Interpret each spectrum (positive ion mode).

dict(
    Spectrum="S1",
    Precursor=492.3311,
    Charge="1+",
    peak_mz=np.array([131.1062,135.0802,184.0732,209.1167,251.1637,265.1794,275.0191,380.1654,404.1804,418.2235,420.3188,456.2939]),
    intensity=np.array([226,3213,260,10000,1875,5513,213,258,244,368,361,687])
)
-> Tentatively CCC(C)OCC(O)COc1ccc(C(C)(C)c2ccc(OCC(O)COC(C)C)cc2)cc1 or a related isomer (C28H42O6, [M+NH4]+). Likely class: Benzene and substituted derivatives. Observed at 858 s.
Candidates for C28H42O6 [M+NH4]+, with the chance of each: CC(C)OCC(O)COc1ccc(C(C)(C)c2ccc(OCC(O)COC(C)(C)C)cc2)cc1 (0.20); CCC(C)OCC(O)COc1ccc(C(C)(C)c2ccc(OCC(O)COC(C)C)cc2)cc1 (0.14); something else (0.66)
Peaks: 135.0802: C9H11O+; 209.1167: C12H17O3+; 251.1637: C15H23O3+; 265.1794: C16H25O3+

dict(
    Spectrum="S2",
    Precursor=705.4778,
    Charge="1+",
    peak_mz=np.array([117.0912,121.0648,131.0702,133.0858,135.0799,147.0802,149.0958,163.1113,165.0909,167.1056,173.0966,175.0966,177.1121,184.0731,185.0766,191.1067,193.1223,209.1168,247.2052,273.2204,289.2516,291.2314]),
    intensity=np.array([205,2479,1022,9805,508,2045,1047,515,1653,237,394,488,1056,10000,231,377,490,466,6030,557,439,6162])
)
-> Small ions: 133.0858 C6H13O3+, 131.0702 C6H11O3+, 121.0648 C8H9O+. Commonly read as 133.0858 (polyethylene glycol unit), though other structures fit. Observed at 860 s.

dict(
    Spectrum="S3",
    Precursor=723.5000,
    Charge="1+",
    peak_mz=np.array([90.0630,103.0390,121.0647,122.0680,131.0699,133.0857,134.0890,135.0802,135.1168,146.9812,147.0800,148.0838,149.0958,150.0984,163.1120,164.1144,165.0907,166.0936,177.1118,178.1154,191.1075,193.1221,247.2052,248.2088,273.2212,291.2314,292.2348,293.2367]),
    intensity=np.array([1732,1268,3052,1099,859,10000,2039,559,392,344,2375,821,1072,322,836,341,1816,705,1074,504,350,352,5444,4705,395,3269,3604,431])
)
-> Small ions: 163.1120 C11H15O+, 133.0857 C6H13O3+, 121.0647 C8H9O+, 103.0390 C4H7O3+. Commonly read as 133.0857 (polyethylene glycol unit), though other structures fit. Observed at 862 s.

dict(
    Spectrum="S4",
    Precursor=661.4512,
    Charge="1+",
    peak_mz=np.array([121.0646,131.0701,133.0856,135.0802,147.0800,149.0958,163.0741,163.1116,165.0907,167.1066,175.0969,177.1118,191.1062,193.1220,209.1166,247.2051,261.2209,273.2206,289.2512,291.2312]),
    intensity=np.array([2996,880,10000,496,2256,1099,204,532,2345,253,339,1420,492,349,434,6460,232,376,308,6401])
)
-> Tentatively CCCCCCCCCc1ccc(OCCOCCOCCOCCOCCOCCOCCOCCOCCOCCO)cc1 or a related isomer (C35H64O11, [M+H]+). Observed at 866 s.
Candidates for C35H64O11 [M+H]+, with the chance of each: CCCCCCCCCc1ccc(OCCOCCOCCOCCOCCOCCOCCOCCOCCOCCO)cc1 (0.41); CCCCCCCCCc1ccccc1OCCOCCOCCOCCOCCOCCOCCOCCOCCOCCO (0.04); something else (0.55)
Peaks: 121.0646: C8H9O+; 131.0701: C6H11O3+; 133.0856: C6H13O3+; 135.0802: C9H11O+; 147.0800: C10H11O+; 149.0958: C10H13O+; 163.1116: C11H15O+; 165.0907: C10H13O2+; 177.1118: C8H17O4+; 191.1062: C12H15O2+; 209.1166: C12H17O3+; 247.2051: C17H27O+; 291.2312: C19H31O2+

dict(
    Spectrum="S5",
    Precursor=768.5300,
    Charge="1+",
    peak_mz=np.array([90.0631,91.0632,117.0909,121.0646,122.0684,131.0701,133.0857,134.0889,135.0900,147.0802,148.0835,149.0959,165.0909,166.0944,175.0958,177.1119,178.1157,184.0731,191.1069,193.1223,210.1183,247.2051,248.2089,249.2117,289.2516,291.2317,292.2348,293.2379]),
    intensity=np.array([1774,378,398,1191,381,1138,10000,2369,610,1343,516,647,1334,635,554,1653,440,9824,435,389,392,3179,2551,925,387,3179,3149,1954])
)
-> Small ions: 149.0959 C10H13O+, 133.0857 C6H13O3+, 131.0701 C6H11O3+, 121.0646 C8H9O+. Commonly read as 133.0857 (polyethylene glycol unit), though other structures fit. Observed at 868 s.

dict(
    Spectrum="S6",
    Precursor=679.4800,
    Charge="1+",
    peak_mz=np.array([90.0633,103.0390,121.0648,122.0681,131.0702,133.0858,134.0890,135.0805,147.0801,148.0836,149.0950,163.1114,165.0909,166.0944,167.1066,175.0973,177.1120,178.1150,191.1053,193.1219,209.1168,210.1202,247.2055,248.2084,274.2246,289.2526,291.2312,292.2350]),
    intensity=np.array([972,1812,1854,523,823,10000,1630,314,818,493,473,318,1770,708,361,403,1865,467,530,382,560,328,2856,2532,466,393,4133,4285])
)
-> Small ions: 133.0858 C6H13O3+, 131.0702 C6H11O3+, 121.0648 C8H9O+, 103.0390 C4H7O3+. Commonly read as 133.0858 (polyethylene glycol unit), though other structures fit. Observed at 870 s.

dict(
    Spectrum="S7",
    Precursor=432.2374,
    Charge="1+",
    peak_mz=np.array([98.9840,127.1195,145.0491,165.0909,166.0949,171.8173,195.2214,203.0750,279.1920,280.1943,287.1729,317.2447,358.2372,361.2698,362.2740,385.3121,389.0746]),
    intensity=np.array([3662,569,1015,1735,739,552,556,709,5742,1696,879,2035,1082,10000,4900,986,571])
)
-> Best ion formula, uncertain: C24H34NO6+. A better scan would help confirm this. Much of the strong signal is not assigned to this ion. Observed at 880 s.

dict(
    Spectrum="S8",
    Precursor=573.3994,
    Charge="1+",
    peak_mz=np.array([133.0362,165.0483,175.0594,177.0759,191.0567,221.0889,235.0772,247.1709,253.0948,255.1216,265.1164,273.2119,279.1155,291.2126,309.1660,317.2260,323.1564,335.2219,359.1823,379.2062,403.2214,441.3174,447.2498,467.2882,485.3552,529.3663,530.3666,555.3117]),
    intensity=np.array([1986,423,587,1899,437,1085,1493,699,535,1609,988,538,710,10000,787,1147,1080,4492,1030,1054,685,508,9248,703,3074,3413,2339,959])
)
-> Best ion formula, uncertain: C31H57O9+. A better scan would help confirm this. Much of the strong signal is not assigned to this ion. Observed at 886 s.

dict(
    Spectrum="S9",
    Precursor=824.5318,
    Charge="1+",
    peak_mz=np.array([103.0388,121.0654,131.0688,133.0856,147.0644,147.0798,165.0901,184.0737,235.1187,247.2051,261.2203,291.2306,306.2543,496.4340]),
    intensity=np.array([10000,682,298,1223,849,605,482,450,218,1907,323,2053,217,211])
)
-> Tentatively CCCCCCCCCc1ccc(OCCOCCOCCOCCOCCOCCOCCOCCOCCOCCOCCOCCOCC(=O)O)cc1 (C41H74O15, [M+NH4]+). Observed at 894 s.
Candidates for C41H74O15 [M+NH4]+, with the chance of each: CCCCCCCCCc1ccc(OCCOCCOCCOCCOCCOCCOCCOCCOCCOCCOCCOCCOCC(=O)O)cc1 (0.66); CCC(C)CCC(CC)c1ccc(OCCOCCOCCOCCOCCOCCOCCOCCOCCOCCOCCOCCOCC(=O)O)cc1 (0.07); something else (0.27)
Peaks: 103.0388: C4H7O3+; 121.0654: C8H9O+; 133.0856: C6H13O3+; 147.0644: C6H11O4+; 147.0798: C10H11O+; 165.0901: C10H13O2+; 247.2051: C17H27O+; 291.2306: C19H31O2+

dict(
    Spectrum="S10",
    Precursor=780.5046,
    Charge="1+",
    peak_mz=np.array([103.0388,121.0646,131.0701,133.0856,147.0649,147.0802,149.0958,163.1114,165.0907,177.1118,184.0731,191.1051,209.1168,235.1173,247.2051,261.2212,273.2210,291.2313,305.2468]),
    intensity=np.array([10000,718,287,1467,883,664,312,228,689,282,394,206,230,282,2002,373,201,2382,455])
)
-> Small ions: 121.0646 C8H9O+, 103.0388 C4H7O3+. Observed at 904 s.

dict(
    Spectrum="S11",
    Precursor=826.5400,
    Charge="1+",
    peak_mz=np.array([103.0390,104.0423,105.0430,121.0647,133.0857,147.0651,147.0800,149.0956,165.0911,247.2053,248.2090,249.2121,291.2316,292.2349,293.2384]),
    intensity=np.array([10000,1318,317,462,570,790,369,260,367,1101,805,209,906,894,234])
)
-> Best ion formula, uncertain: C41H78NO15+. What was isolated is the M+2 isotope of that ion. Observed at 911 s.

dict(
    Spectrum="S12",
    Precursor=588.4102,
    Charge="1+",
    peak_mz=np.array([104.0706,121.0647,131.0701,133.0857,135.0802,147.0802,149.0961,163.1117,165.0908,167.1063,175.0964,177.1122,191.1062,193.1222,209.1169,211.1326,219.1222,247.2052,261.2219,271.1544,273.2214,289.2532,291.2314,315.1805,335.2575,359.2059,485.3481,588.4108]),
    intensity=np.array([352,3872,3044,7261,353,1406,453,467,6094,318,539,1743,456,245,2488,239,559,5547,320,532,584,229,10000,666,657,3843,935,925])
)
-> Ion C31H58NO9+, likely [M+NH4]+ of C31H54O9; structure open. Observed at 982 s.
Candidates for C31H54O9 [M+NH4]+, with the chance of each: CCCCCCCCCc1ccc(OCCOCCOCCOCCOCCOCCOCCC(=O)OC)cc1 (0.48); CCCCCCCCCc1ccc(OCCOCCOCCOCCOCCOCCOCCCC(=O)O)cc1 (0.15); something else (0.37)
Peaks: 121.0647: C8H9O+; 131.0701: C6H11O3+; 147.0802: C10H11O+; 149.0961: C10H13O+; 163.1117: C11H15O+; 165.0908: C10H13O2+; 175.0964: C8H15O4+; 191.1062: C12H15O2+; 209.1169: C12H17O3+; 219.1222: C10H19O5+; 247.2052: C17H27O+; 271.1544: C14H23O5+; 273.2214: C19H29O+; 291.2314: C19H31O2+; 315.1805: C16H27O6+; 335.2575: C21H35O3+; 359.2059: C18H31O7+; 485.3481: C27H49O7+; 588.4108: C31H58NO9+ precursor

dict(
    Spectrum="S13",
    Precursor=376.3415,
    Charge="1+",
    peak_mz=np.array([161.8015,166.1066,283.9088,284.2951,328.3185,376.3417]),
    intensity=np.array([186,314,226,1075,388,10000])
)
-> Best ion formula, uncertain: C21H46NO4+. Observed at 998 s.
Candidates, with the chance of each: 1-stearoylglycerol, CCCCCCCCCCCCCCCCCC(=O)C(O)C(O)CO as [M+NH4]+ (0.26); 5-(hexadecylamino)pentane-1,2,3,4-tetrol, CCCCCCCCCCCCCCCCNCC(O)C(O)C(O)CO as [M+H]+ (0.04); something else (0.70)
Peaks: 166.1066: C6H16NO4+; 284.2951: C18H38NO+ (loss of C3H8O3); 376.3417: C21H46NO4+ precursor

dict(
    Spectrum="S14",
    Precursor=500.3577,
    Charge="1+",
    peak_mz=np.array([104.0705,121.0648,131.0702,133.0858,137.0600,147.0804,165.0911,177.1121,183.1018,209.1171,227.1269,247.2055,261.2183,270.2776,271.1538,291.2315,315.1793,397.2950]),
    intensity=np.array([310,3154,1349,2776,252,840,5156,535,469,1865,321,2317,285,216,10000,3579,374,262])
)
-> Tentatively CCCCCCCCCc1ccc(OCCOCCOCCOCCOCCC(=O)OC)cc1 or a related isomer (C27H46O7, [M+NH4]+). Observed at 1026 s.
Candidates for C27H46O7 [M+NH4]+, with the chance of each: CCCCCCCCCc1ccc(OCCOCCOCCOCCOCCC(=O)OC)cc1 (0.41); CCCCCCCCCc1ccc(OCCOCCOCCOCCOCCCC(=O)O)cc1 (0.04); something else (0.55)
Peaks: 121.0648: C8H9O+; 131.0702: C6H11O3+; 147.0804: C10H11O+; 165.0911: C10H13O2+; 183.1018: C10H15O3+; 209.1171: C12H17O3+; 247.2055: C17H27O+; 271.1538: C14H23O5+; 291.2315: C19H31O2+

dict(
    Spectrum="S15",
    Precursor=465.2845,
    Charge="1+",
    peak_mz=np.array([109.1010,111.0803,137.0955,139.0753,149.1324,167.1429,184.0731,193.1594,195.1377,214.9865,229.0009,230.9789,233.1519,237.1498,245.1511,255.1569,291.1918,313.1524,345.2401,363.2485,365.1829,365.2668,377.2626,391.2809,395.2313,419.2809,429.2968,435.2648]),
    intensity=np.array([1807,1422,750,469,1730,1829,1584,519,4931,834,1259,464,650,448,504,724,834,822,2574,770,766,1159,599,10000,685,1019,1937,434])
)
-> Losses from the precursor: CH2O2 to 419.2809. Small ions: 167.1429 C11H19O+, 149.1324 C11H17+, 111.0803 C7H11O+, 109.1010 C8H13+. Observed at 1029 s.

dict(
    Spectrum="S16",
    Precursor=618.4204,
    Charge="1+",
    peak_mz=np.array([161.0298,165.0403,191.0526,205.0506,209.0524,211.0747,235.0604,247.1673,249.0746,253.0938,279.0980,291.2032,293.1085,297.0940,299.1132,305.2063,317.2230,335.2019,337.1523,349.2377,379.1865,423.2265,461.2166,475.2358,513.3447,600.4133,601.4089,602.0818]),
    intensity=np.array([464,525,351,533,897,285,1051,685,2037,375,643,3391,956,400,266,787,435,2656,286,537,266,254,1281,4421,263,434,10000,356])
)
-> Best ion formula, uncertain: C32H60NO10+. A better scan would help confirm this. Much of the strong signal is not assigned to this ion. Observed at 1036 s.

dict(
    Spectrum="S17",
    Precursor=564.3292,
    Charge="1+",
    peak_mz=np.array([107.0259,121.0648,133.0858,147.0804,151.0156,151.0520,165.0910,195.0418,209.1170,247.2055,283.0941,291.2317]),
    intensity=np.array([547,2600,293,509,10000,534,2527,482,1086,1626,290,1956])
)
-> Best ion formula, uncertain: C25H52NNaO9P+. This ion alone may not settle the call. Observed at 1067 s.
Peaks: 121.0648: C8H9O+; 147.0804: C10H11O+; 165.0910: C10H13O2+; 209.1170: C12H17O3+; 247.2055: C17H27O+; 291.2317: C19H31O2+

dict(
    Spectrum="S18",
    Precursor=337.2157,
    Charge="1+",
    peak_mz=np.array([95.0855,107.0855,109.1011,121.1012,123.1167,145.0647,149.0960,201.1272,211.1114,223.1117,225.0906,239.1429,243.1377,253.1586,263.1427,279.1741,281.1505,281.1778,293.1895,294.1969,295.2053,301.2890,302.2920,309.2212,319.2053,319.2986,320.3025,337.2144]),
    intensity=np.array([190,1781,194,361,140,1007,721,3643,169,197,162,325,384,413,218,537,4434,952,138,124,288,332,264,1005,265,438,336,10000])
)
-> Losses from the precursor: CO to 309.2212. Small ions: 149.0960 C10H13O+, 121.1012 C9H13+, 107.0855 C8H11+. Observed at 1069 s.

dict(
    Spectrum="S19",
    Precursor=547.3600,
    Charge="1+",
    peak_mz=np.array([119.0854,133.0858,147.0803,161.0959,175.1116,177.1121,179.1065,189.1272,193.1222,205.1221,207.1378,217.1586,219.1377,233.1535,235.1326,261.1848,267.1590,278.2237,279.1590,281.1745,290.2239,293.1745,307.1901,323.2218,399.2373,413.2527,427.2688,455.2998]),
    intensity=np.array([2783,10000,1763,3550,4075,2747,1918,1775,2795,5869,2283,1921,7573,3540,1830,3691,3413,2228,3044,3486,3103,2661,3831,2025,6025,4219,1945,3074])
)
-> Candidate ion formulas, none certain: C32H51O7+ 0.51. If C32H51O7+: peaks explained: 455.2998 C25H43O7+, 427.2688 C23H39O7+, 413.2527 C22H37O7+, 399.2373 C21H35O7+, 323.2218 C19H31O4+, 307.1901 C18H27O4+, 293.1745 C17H25O4+, 281.1745 C16H25O4+, 279.1590 C16H23O4+, 267.1590 C15H23O4+, 261.1848 C17H25O2+, 235.1326 C14H19O3+, 233.1535 C15H21O2+, 219.1377 C14H19O2+, 217.1586 C15H21O+, 207.1378 C13H19O2+, 205.1221 C13H17O2+, 193.1222 C12H17O2+, 189.1272 C13H17O+, 179.1065 C11H15O2+, 175.1116 C12H15O+, 161.0959 C11H13O+, 147.0803 C10H11O+, 119.0854 C9H11+. Observed at 1077 s.

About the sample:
Source: Homo sapiens
MS platform: LTQ Orbitrap Velos
Preparation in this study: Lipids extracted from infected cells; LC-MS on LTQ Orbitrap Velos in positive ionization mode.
Material: cells
Dose: MOI 5
Strain: 2B4
Treatment: icSARS-CoV delta ORF6 mutant infection
Time: 36 h post-infection
Method: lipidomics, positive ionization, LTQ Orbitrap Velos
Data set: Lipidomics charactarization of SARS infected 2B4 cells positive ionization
